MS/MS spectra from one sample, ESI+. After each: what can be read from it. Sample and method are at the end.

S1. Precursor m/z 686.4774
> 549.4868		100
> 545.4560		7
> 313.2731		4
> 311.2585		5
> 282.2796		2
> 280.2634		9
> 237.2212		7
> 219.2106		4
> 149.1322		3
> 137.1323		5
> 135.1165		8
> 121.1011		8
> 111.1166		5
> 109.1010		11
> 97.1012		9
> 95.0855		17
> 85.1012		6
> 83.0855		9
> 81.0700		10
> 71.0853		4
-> Best ion formula, uncertain: C37H69NO8P+. Estimated probability 0.89. Retention 1014 s.
Fragment ions: m/z 549.4868 C35H65O4+ (C2H4NO4P lost); m/z 545.4560 C35H61O4+ (C2H8NO4P lost); m/z 313.2731 C19H37O3+; m/z 311.2585 C19H35O3+; m/z 280.2634 C18H34NO+; m/z 237.2212 C16H29O+; m/z 137.1323 C10H17+; m/z 121.1011 C9H13+; m/z 111.1166 C8H15+; m/z 109.1010 C8H13+; m/z 97.1012 C7H13+; m/z 95.0855 C7H11+; m/z 85.1012 C6H13+; m/z 83.0855 C6H11+; m/z 81.0700 C6H9+; m/z 71.0853 C5H11+

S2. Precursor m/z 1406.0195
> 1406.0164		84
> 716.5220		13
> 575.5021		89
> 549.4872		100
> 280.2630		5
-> Best ion formula, uncertain: C74H148N2NaO16P2+. This ion alone may not settle the call. Some main peaks are unassigned, so the spectrum may be mixed. Retention 922 s.

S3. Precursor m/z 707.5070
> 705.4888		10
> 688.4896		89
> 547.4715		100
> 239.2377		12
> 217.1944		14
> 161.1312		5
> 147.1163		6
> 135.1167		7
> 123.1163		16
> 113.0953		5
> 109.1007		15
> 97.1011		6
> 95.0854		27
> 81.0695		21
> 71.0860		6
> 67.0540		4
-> Formula candidates: C39H72NaO9+ 0.60; C41H71O9+ 0.14. If right, neutral C39H72O9, [M+Na]+. If C39H72NaO9+: peaks explained: 547.4715 C35H63O4+, 239.2377 C16H31O+, 217.1944 C16H25+, 147.1163 C11H15+, 123.1163 C9H15+, 113.0953 C7H13O+, 109.1007 C8H13+, 97.1011 C7H13+, 95.0854 C7H11+, 81.0695 C6H9+, 71.0860 C5H11+, 67.0540 C5H7+. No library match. Retention 1109 s.

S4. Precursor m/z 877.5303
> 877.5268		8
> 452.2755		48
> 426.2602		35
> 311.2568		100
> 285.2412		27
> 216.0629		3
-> Best ion formula, uncertain: C40H74N7O14+. What was isolated is the M+1 isotope of that ion. Estimated probability 0.67. Retention 694 s.

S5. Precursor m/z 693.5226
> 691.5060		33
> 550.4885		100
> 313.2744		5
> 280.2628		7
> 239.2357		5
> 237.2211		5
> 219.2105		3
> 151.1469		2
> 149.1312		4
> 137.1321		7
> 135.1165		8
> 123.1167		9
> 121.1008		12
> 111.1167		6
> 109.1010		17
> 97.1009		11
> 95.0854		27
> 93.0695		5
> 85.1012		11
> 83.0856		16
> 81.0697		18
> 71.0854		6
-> Small ions: 137.1321 C10H17+, 123.1167 C9H15+, 121.1008 C9H13+, 111.1167 C8H15+, 109.1010 C8H13+, 97.1009 C7H13+, 95.0854 C7H11+, 85.1012 C6H13+, 83.0856 C6H11+, 81.0697 C6H9+, 71.0854 C5H11+. No formula scored well. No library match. Retention 1425 s.

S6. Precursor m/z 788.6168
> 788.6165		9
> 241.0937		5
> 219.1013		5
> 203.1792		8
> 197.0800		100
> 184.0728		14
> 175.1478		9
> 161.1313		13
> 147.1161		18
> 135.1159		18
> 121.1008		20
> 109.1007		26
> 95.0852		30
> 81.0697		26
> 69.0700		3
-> Small ions: 121.1008 C9H13+, 109.1007 C8H13+, 95.0852 C7H11+, 81.0697 C6H9+. No formula scored well. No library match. Retention 1377 s.

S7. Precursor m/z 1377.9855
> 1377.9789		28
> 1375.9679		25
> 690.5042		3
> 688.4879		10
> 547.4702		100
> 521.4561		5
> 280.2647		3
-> Composition C72H144N2NaO16P2+; not identified further. This ion alone may not settle the call. Some main peaks are unassigned, so the spectrum may be mixed. Retention 1430 s.

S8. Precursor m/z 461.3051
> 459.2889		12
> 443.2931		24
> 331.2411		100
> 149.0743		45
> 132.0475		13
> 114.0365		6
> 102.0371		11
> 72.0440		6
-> Precursor loses H2O to 443.2931. Small ions: 72.0440 C3H6NO+. Formula candidates: C23H45N2O5S+ 0.13. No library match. Retention 790 s.

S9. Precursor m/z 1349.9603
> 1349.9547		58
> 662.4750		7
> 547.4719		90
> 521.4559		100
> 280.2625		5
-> Best ion formula, uncertain: C70H140N2NaO16P2+. This ion alone may not settle the call. Some main peaks are unassigned, so the spectrum may be mixed. Retention 1432 s.

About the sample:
Organism: Pseudoalteromonas
Instrument: impact II
Study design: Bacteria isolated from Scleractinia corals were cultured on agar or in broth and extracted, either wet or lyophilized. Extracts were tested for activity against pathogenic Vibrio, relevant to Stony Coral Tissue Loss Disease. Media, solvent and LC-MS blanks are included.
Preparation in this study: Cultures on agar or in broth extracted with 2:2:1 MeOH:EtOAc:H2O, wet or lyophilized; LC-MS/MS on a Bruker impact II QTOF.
Sample: extract: Lyophilized; medium: broth; strain: McH1-7
Study: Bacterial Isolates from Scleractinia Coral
